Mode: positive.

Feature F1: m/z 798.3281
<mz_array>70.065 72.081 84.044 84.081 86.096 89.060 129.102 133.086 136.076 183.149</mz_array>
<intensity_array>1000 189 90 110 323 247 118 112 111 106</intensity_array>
<assignment>"C4H8N+" "C4H10N+" "C4H6NO+" "C5H10N+" "C5H12N+" "C4H9O2+" "C6H13N2O+" "C6H13O3+" "C8H10NO+" "C10H19N2O+"</assignment>
Assignment: Likely formula C35H49N7O13 ([M+Na]+, ion C35H49N7NaO13+). Class: Polypeptides. This ion alone may not settle the call. Elutes at 2.7 min.

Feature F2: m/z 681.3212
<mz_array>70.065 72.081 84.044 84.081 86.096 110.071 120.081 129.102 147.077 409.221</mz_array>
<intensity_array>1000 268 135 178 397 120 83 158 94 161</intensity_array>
<assignment>"C4H8N+" "C4H10N+" "C4H6NO+" "C5H10N+" "C5H12N+" "C5H8N3+" "C8H10N+" "C6H13N2O+" "C5H11N2O3+" ""</assignment>
Assignment: Tentatively CC(NC(=O)C(N)C(C)C)C(=O)N1CCCC1C(=O)NC(Cc1ccccc1)C(=O)N1CCCC1C(=O)NC(CCC(=O)O)C(=O)O or a related isomer (C32H46N6O9, [M+Na]+). Class: Carboxylic acids and derivatives. This ion alone may not settle the call. Elutes at 2.7 min.

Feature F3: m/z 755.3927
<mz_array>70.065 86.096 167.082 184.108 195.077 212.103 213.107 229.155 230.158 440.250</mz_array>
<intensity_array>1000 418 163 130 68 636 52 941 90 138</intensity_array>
<assignment>"C4H8N+" "C5H12N+" "C8H11N2O2+" "C8H14N3O2+" "C9H11N2O3+" "C9H14N3O3+" "" "C11H21N2O3+" "" ""</assignment>
Assignment: Likely formula C33H54N8O12 ([M+H]+, ion C33H55N8O12+). Elutes at 2.7 min.

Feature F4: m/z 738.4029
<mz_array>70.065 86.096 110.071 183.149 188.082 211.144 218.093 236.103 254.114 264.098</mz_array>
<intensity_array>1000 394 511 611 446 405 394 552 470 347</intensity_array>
<assignment>"C4H8N+" "C5H12N+" "C5H8N3+" "C10H19N2O+" "C10H10N3O+" "C11H19N2O2+" "C11H12N3O2+" "C11H14N3O3+" "C11H16N3O4+" "C12H14N3O4+"</assignment>
Assignment: Ion formula probably C34H56N7O11+. A better scan would help confirm this. Elutes at 2.7 min.

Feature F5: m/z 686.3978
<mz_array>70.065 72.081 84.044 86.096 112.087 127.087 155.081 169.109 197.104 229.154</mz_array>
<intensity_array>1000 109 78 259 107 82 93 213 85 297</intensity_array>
<assignment>"C4H8N+" "C4H10N+" "C4H6NO+" "C5H12N+" "C5H10N3+" "C6H11N2O+" "C7H11N2O2+" "C7H13N4O+" "C8H13N4O2+" "C11H21N2O3+"</assignment>
Assignment: Tentatively CCC(C)C(NC(=O)C1CCCN1C(=O)C(Cc1ccccc1)NC(=O)C1CCCN1C(=O)CNC(=O)C(N)CCCNC(=N)N)C(=O)O or a related isomer (C33H51N9O7, [M+H]+). Class: Polypeptides. Elutes at 2.8 min.
Ranked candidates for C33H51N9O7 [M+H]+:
CCC(C)C(NC(=O)C1CCCN1C(=O)C(Cc1ccccc1)NC(=O)C1CCCN1C(=O)CNC(=O)C(N)CCCNC(=N)N)C(=O)O: 32%
CC(C)CC(NC(=O)C1CCCN1C(=O)C(Cc1ccccc1)NC(=O)C1CCCN1C(=O)CNC(=O)C(N)CCCNC(=N)N)C(=O)O (in silico): 3%
not listed: 65%

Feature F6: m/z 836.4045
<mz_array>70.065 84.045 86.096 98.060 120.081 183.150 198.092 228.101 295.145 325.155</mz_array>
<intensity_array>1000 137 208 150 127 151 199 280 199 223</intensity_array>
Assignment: By mass alone: 120.081 C8H10N+, 98.060 C5H8NO+, 86.096 C5H12N+, 84.045 C4H6NO+, 70.065 C4H8N+. Elutes at 2.7 min.

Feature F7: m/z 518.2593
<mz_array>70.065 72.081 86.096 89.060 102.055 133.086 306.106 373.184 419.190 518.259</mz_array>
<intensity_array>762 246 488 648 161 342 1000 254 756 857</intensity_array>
<assignment>"C4H8N+" "C4H10N+" "C5H12N+" "C4H9O2+" "C4H8NO2+" "C6H13O3+" "" "C17H26N4NaO4+" "C18H28N4NaO6+ (loss of C5H9NO)" "precursor"</assignment>
Assignment: Likely formula C23H37N5O7 ([M+Na]+, ion C23H37N5NaO7+). Elutes at 2.8 min.

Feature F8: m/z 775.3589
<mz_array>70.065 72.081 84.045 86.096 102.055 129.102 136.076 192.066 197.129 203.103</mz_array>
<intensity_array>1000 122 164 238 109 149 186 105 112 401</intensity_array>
<assignment>"C4H8N+" "C4H10N+" "C4H6NO+" "C5H12N+" "C4H8NO2+" "C6H13N2O+" "C8H10NO+" "C10H10NO3+" "C10H17N2O2+" "C8H15N2O4+"</assignment>
Assignment: Likely formula C33H52N8O12 ([M+Na]+, ion C33H52N8NaO12+). This ion alone may not settle the call. Elutes at 2.8 min.

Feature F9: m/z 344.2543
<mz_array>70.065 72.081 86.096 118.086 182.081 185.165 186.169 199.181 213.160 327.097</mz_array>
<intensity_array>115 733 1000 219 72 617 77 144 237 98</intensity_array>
<assignment>"C4H8N+" "C4H10N+" "C5H12N+" "C5H12NO2+" "C9H12NO3+" "C10H21N2O+" "" "C11H23N2O+" "C11H21N2O2+" ""</assignment>
Assignment: Tentatively Val-Leu-Ile, CCC(C)C(NC(=O)C(CC(C)C)NC(=O)C(N)C(C)C)C(=O)O or a related isomer (C17H33N3O4, [M+H]+). Class: Polypeptides. Elutes at 2.7 min.
Ranked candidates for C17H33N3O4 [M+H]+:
Val-Ile-Ile, CCC(C)C(NC(=O)C(NC(=O)C(N)C(C)C)C(C)CC)C(=O)O: 6%
Val-Ile-Leu, CCC(C)C(NC(=O)C(N)C(C)C)C(=O)NC(CC(C)C)C(=O)O: 4%
Val-Leu-Ile, CCC(C)C(NC(=O)C(CC(C)C)NC(=O)C(N)C(C)C)C(=O)O: 3%
not listed: 87%

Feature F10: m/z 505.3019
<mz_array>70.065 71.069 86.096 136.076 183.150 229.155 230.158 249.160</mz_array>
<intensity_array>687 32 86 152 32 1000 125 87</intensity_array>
<assignment>"C4H8N+" "" "C5H12N+" "C8H10NO+" "" "C11H21N2O3+" "" "C14H21N2O2+"</assignment>
Assignment: Tentatively CCC(C)C(NC(=O)C1CCCN1C(=O)C(NC(=O)C(N)Cc1ccc(O)cc1)C(C)CC)C(=O)O or a related isomer (C26H40N4O6, [M+H]+). Elutes at 2.9 min.

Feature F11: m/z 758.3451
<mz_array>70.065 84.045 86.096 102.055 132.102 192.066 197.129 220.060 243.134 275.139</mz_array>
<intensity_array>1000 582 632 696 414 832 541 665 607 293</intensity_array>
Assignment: By mass alone: 132.102 C6H14NO2+, 102.055 C4H8NO2+, 86.096 C5H12N+, 84.045 C4H6NO+, 70.065 C4H8N+. Elutes at 2.8 min.

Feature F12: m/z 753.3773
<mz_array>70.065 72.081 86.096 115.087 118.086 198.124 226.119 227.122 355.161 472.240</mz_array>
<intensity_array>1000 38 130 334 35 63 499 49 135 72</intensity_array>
<assignment>"C4H8N+" "" "C5H12N+" "C5H11N2O+" "" "C9H16N3O2+" "C10H16N3O3+" "" "" ""</assignment>
Assignment: Likely formula C33H52N8O12 ([M+H]+, ion C33H53N8O12+). Elutes at 2.8 min.
Ranked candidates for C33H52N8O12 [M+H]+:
CC(C)CC(NC(=O)CNC(=O)C1CCC(=O)N1)C(=O)N1CCCC1C(=O)NC(CCC(N)=O)C(=O)NC(CCC(=O)O)C(=O)NC(C(=O)O)C(C)C (in silico): 6%
CCC(C)C(NC(=O)CNC(=O)C1CCC(=O)N1)C(=O)N1CCCC1C(=O)NC(CCC(N)=O)C(=O)NC(CCC(=O)O)C(=O)NC(C(=O)O)C(C)C (in silico): 4%
not listed: 90%

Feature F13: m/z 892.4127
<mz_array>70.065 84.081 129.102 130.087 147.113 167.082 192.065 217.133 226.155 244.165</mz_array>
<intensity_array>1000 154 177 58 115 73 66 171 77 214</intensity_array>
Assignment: By mass alone: 167.082 C8H11N2O2+, 147.113 C6H15N2O2+, 130.087 C6H12NO2+, 129.102 C6H13N2O+, 84.081 C5H10N+, 70.065 C4H8N+. Elutes at 2.7 min.

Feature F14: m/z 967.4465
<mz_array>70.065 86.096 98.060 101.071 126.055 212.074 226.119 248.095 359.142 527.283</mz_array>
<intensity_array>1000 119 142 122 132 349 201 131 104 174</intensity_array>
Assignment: By mass alone: 126.055 C6H8NO2+, 101.071 C4H9N2O+, 98.060 C5H8NO+, 86.096 C5H12N+, 70.065 C4H8N+. Elutes at 2.8 min.

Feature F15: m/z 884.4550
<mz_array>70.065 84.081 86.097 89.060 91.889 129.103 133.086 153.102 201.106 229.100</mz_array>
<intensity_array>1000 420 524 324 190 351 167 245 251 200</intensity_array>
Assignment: By mass alone: 153.102 C8H13N2O+, 133.086 C6H13O3+, 129.103 C6H13N2O+, 89.060 C4H9O2+, 86.097 C5H12N+, 84.081 C5H10N+, 70.065 C4H8N+. Elutes at 2.8 min.

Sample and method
Sample origin: Lactobacillus rhamnosus
MS platform: Q Exactive
Preparation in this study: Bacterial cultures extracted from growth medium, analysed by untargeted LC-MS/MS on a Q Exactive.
Sample: strain: G000195375 | Lacticaseibacillus rhamnosus ATCC 8530; treatment: no bile acids (control); material: bacterial culture; time: 0 h
Dataset: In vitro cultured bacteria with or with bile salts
